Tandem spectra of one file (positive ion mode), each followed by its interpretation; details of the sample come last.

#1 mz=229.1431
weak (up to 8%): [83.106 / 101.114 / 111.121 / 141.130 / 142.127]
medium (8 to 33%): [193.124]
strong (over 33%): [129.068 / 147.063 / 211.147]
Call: Ion formula C12H21O4+; adduct and structure open. A better scan would help confirm this. Much of the strong signal is not assigned to this ion. RT = 5.1 min

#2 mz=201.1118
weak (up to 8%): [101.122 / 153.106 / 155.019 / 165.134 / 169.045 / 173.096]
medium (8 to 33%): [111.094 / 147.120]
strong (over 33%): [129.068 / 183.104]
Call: Best ion formula, uncertain: C10H17O4+. A better scan would help confirm this. RT = 5.2 min

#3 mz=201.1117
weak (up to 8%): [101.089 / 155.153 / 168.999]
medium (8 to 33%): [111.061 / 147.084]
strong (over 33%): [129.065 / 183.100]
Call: Best ion formula, uncertain: C10H17O4+. A better scan would help confirm this. Much of the strong signal is not assigned to this ion. RT = 5.2 min

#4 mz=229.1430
weak (up to 8%): [111.093 / 141.109 / 142.105]
medium (8 to 33%): [193.140]
strong (over 33%): [129.099 / 147.073 / 211.135 [C12H19O3+ (loss of H2O)]]
Call: Best ion formula, uncertain: C12H21O4+. A better scan would help confirm this. RT = 5.2 min

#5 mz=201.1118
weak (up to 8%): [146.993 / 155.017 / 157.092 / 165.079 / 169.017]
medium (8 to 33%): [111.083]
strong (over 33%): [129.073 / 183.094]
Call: Best ion formula, uncertain: C10H17O4+. A better scan would help confirm this. Much of the strong signal is not assigned to this ion. RT = 5.2 min

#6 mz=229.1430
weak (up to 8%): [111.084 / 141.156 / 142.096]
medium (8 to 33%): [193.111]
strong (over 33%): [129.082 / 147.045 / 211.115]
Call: Best ion formula, uncertain: C12H21O4+. A better scan would help confirm this. Much of the strong signal is not assigned to this ion. RT = 5.2 min

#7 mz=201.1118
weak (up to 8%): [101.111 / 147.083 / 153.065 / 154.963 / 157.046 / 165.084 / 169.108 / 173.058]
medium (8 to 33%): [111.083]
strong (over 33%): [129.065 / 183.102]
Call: Best ion formula, uncertain: C10H17O4+. A better scan would help confirm this. Much of the strong signal is not assigned to this ion. RT = 5.2 min

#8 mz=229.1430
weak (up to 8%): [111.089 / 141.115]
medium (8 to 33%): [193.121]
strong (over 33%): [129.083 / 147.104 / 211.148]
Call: Best ion formula, uncertain: C12H21O4+. A better scan would help confirm this. Much of the strong signal is not assigned to this ion. RT = 5.2 min

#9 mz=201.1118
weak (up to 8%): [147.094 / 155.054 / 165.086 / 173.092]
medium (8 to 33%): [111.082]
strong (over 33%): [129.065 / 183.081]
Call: Best ion formula, uncertain: C10H17O4+. A better scan would help confirm this. Much of the strong signal is not assigned to this ion. RT = 5.2 min

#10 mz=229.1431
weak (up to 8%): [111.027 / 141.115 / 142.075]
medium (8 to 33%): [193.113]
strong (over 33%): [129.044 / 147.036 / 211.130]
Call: Best ion formula, uncertain: C12H21O4+. A better scan would help confirm this. RT = 5.2 min

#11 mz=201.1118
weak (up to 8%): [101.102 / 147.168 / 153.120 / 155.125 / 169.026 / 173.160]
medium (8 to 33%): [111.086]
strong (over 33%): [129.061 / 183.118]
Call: Best ion formula, uncertain: C10H17O4+. A better scan would help confirm this. Much of the strong signal is not assigned to this ion. RT = 5.2 min

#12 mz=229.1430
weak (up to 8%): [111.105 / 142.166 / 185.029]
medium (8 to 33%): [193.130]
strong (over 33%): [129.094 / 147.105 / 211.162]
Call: Best ion formula, uncertain: C12H21O4+. A better scan would help confirm this. Much of the strong signal is not assigned to this ion. RT = 5.3 min

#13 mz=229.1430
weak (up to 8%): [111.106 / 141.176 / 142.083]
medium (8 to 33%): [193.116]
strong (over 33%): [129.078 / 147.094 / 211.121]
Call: Ion formula C12H21O4+; adduct and structure open. A better scan would help confirm this. Much of the strong signal is not assigned to this ion. RT = 5.3 min

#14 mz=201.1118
weak (up to 8%): [101.111 / 147.071 / 155.044 / 165.140 / 169.100 / 173.032]
medium (8 to 33%): [111.081 [C7H11O+ (loss of C3H6O3)]]
strong (over 33%): [129.070 [C10H9+ (loss of H8O4)] / 183.080]
Call: Best ion formula, uncertain: C10H17O4+. A better scan would help confirm this. RT = 5.3 min

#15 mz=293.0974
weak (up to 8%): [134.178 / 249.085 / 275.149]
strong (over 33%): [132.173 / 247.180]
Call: Best ion formula, uncertain: C10H17N2O8+. This ion alone may not settle the call. Much of the strong signal is not assigned to this ion. RT = 5.3 min

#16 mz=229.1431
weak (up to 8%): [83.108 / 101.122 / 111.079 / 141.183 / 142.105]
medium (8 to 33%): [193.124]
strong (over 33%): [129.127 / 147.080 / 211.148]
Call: Best ion formula, uncertain: C12H21O4+. A better scan would help confirm this. Much of the strong signal is not assigned to this ion. RT = 5.3 min

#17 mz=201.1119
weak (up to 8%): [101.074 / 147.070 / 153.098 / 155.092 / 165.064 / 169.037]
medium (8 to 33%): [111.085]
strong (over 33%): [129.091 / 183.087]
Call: Best ion formula, uncertain: C10H17O4+. A better scan would help confirm this. Much of the strong signal is not assigned to this ion. RT = 5.3 min

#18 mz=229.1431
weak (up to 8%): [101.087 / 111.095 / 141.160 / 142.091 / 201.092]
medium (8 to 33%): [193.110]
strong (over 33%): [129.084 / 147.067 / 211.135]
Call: Best ion formula, uncertain: C12H21O4+. A better scan would help confirm this. RT = 5.3 min

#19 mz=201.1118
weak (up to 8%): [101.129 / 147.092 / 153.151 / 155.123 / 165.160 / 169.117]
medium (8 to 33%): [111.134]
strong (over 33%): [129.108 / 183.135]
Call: Best ion formula, uncertain: C10H17O4+. A better scan would help confirm this. Much of the strong signal is not assigned to this ion. RT = 5.3 min

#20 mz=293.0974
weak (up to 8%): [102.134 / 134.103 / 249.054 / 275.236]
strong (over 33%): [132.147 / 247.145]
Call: Best ion formula, uncertain: C10H17N2O8+. This ion alone may not settle the call. Much of the strong signal is not assigned to this ion. RT = 5.3 min

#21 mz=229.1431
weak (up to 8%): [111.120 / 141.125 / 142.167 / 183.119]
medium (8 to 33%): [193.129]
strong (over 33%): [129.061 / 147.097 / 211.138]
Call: Best ion formula, uncertain: C12H21O4+. A better scan would help confirm this. Much of the strong signal is not assigned to this ion. RT = 5.3 min

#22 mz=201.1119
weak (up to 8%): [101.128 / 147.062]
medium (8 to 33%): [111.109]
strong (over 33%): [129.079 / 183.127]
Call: Best ion formula, uncertain: C10H17O4+. A better scan would help confirm this. Much of the strong signal is not assigned to this ion. RT = 5.3 min

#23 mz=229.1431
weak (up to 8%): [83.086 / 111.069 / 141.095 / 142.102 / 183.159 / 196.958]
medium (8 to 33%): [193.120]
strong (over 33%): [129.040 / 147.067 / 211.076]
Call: Ion formula C12H21O4+; adduct and structure open. A better scan would help confirm this. Much of the strong signal is not assigned to this ion. RT = 5.4 min

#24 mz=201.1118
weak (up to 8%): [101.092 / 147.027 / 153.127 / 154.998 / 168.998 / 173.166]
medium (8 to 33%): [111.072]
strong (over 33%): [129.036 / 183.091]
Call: Best ion formula, uncertain: C10H17O4+. A better scan would help confirm this. Much of the strong signal is not assigned to this ion. RT = 5.4 min

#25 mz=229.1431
weak (up to 8%): [101.137 / 111.118 [C8H15+ (loss of C4H6O4)] / 141.142 / 142.106]
medium (8 to 33%): [129.051 / 193.075]
strong (over 33%): [147.080 [C10H11O+ (loss of C2H10O3)] / 211.132 [C12H19O3+ (loss of H2O)]]
Call: Best ion formula, uncertain: C12H21O4+. A better scan would help confirm this. RT = 5.4 min

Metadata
Species: Homo sapiens
Mass spectrometer: LTQ Orbitrap Velos (Thermo Scientific)
Study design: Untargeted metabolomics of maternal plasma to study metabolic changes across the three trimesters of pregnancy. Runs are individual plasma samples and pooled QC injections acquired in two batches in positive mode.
Material: maternal plasma
Data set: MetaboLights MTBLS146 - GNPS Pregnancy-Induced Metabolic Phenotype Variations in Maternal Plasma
